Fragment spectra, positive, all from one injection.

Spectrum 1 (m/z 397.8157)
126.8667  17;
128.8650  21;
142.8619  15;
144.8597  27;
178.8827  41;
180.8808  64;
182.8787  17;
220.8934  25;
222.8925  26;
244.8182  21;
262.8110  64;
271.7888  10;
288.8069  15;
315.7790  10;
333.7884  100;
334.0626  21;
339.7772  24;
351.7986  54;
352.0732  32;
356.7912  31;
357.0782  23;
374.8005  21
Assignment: Likely inorganic or metal-containing ion. Eluted at 15.3 min.

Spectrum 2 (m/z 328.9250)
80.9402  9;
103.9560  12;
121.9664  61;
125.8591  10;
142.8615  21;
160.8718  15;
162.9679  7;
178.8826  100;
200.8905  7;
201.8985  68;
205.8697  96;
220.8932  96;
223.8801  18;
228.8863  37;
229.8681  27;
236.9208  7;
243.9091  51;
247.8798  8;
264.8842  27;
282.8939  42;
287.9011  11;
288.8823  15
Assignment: Likely inorganic or metal-containing ion. Eluted at 15.3 min.

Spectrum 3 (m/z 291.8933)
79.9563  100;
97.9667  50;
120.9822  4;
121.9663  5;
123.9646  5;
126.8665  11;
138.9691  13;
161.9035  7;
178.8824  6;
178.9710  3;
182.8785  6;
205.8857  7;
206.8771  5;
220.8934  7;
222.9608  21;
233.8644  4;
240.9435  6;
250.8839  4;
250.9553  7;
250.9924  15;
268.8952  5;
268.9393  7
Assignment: Likely inorganic or metal-containing ion. Eluted at 15.3 min.

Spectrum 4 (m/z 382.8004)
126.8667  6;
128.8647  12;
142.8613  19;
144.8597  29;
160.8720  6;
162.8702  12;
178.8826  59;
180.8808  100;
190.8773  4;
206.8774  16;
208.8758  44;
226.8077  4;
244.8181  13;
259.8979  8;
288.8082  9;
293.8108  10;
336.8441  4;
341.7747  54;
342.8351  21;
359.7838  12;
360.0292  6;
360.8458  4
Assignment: Likely inorganic or metal-containing ion. Eluted at 15.4 min.

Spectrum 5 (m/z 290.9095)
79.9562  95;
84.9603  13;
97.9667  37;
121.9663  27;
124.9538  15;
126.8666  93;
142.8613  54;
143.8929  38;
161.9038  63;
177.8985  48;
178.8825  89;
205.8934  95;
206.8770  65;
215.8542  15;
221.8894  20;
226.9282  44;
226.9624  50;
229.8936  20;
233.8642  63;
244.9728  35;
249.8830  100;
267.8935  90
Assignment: Likely inorganic or metal-containing ion. Eluted at 15.5 min.

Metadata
Source given for the study: environmental samples
MS platform: Q Exactive
Preparation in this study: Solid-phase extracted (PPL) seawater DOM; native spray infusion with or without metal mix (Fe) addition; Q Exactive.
Setting: California Current Ecosystem surface seawater
Method: native electrospray, Q Exactive
Treatment: metal mix added
Material: surface seawater DOM (PPL extract)
Dataset: CCE 2017 Functional Metabolomics II (Native Spray - Metal Addition)
